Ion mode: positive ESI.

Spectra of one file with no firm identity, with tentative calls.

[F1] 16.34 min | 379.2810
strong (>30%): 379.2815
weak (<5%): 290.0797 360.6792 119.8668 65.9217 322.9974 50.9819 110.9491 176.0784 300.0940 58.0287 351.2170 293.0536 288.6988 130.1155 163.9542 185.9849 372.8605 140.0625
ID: Composition C21H40NaO4+; not identified further. Another ion of the same compound would help confirm this.

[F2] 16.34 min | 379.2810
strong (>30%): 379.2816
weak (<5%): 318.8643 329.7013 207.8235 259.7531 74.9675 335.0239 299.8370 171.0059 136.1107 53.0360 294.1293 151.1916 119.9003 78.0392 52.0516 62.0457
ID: Composition C21H40NaO4+; not identified further. Another ion of the same compound would help confirm this.

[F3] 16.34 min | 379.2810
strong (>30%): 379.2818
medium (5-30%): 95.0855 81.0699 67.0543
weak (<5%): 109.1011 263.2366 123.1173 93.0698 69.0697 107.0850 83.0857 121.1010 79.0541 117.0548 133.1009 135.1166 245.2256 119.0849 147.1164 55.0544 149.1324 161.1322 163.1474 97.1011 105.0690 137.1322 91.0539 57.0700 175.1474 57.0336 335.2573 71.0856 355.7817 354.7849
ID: Likely the lipid MG 18:1 (C21H40O4, [M+Na]+). Another ion of the same compound would help confirm this. (p = 0.71).
Peak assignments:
55.0544 C4H7+
57.0336 C3H5O+
57.0700 C4H9+
67.0543 C5H7+
69.0697 C5H9+
71.0856 C5H11+
79.0541 C6H7+
81.0699 C6H9+
83.0857 C6H11+
91.0539 C7H7+
93.0698 C7H9+
95.0855 C7H11+
97.1011 C7H13+
105.0690 C8H9+
107.0850 C8H11+
109.1011 C8H13+
117.0548 C5H9O3+
119.0849 C9H11+
121.1010 C9H13+
123.1173 C9H15+
133.1009 C10H13+
135.1166 C10H15+
137.1322 C10H17+
147.1164 C11H15+
149.1324 C11H17+
161.1322 C12H17+
163.1474 C12H19+
175.1474 C13H19+
245.2256 C18H29+
263.2366 C18H31O+
379.2818 C21H40NaO4+ precursor

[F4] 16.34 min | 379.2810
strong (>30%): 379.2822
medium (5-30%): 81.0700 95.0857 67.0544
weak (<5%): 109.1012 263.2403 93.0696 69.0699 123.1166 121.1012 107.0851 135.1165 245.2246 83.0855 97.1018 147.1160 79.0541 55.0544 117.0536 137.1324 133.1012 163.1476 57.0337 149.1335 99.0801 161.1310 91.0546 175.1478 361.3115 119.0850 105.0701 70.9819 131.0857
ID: Likely the lipid MG 18:1 (C21H40O4, [M+Na]+). Another ion of the same compound would help confirm this. (p = 0.71).
Peak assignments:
55.0544 C4H7+
57.0337 C3H5O+
67.0544 C5H7+
69.0699 C5H9+
79.0541 C6H7+
81.0700 C6H9+
83.0855 C6H11+
91.0546 C7H7+
93.0696 C7H9+
95.0857 C7H11+
97.1018 C7H13+
99.0801 C6H11O+
105.0701 C8H9+
107.0851 C8H11+
109.1012 C8H13+
119.0850 C9H11+
121.1012 C9H13+
123.1166 C9H15+
131.0857 C10H11+
133.1012 C10H13+
135.1165 C10H15+
137.1324 C10H17+
147.1160 C11H15+
163.1476 C12H19+
175.1478 C13H19+
379.2822 C21H40NaO4+ precursor

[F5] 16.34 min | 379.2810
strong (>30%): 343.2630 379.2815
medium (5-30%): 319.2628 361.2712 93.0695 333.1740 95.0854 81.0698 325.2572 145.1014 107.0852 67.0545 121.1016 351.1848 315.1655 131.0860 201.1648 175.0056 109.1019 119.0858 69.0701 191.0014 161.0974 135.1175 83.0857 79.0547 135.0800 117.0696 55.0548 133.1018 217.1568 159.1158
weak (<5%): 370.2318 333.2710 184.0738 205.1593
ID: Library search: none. No formula scored well. Precursor loses H2O to 361.2712. Fragments with one fitting formula: 145.1014 C11H13+, 135.1175 C10H15+, 133.1018 C10H13+, 131.0860 C10H11+, 121.1016 C9H13+, 119.0858 C9H11+, 117.0696 C9H9+, 109.1019 C8H13+, 107.0852 C8H11+, 95.0854 C7H11+, 93.0695 C7H9+, 83.0857 C6H11+, 81.0698 C6H9+, 79.0547 C6H7+, 69.0701 C5H9+, 67.0545 C5H7+, 55.0548 C4H7+.

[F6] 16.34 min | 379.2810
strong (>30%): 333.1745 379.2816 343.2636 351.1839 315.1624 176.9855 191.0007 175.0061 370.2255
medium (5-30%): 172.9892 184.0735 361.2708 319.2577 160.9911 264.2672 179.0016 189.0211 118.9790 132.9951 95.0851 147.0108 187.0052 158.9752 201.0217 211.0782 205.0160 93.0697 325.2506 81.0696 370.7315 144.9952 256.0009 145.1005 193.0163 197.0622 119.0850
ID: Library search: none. No formula scored well. Precursor loses H2O to 361.2708, 3 H2O to 325.2506. Fragments with one fitting formula: 145.1005 C11H13+, 119.0850 C9H11+, 95.0851 C7H11+, 93.0697 C7H9+, 81.0696 C6H9+.

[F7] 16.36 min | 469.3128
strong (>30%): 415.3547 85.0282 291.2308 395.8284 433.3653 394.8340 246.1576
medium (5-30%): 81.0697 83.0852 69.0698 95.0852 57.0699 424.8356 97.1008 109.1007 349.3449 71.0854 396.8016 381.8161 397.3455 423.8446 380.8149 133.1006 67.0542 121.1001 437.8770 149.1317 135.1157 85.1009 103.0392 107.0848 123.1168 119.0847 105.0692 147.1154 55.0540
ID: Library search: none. No formula scored well. Fragments with one fitting formula: 133.1006 C10H13+, 123.1168 C9H15+, 109.1007 C8H13+, 107.0848 C8H11+, 105.0692 C8H9+, 103.0392 C4H7O3+, 97.1008 C7H13+, 95.0852 C7H11+, 85.1009 C6H13+, 85.0282 C4H5O2+, 83.0852 C6H11+, 81.0697 C6H9+, 71.0854 C5H11+, 69.0698 C5H9+, 67.0542 C5H7+, 57.0699 C4H9+, 55.0540 C4H7+.

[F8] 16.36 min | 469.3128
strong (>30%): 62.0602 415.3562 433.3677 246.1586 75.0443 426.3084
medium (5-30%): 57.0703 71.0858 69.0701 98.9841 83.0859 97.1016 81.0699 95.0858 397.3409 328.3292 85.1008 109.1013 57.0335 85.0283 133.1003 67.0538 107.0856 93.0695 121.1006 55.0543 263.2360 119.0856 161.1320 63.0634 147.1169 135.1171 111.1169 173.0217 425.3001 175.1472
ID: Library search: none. No formula scored well. Precursor loses HNCO to 426.3084. Fragments with one fitting formula: 161.1320 C12H17+, 147.1169 C11H15+, 135.1171 C10H15+, 121.1006 C9H13+, 119.0856 C9H11+, 111.1169 C8H15+, 109.1013 C8H13+, 107.0856 C8H11+, 97.1016 C7H13+, 95.0858 C7H11+, 93.0695 C7H9+, 85.1008 C6H13+, 85.0283 C4H5O2+, 83.0859 C6H11+, 81.0699 C6H9+, 75.0443 C3H7O2+, 71.0858 C5H11+, 69.0701 C5H9+, 67.0538 C5H7+, 62.0602 C2H8NO+, 57.0703 C4H9+, 57.0335 C3H5O+, 55.0543 C4H7+.
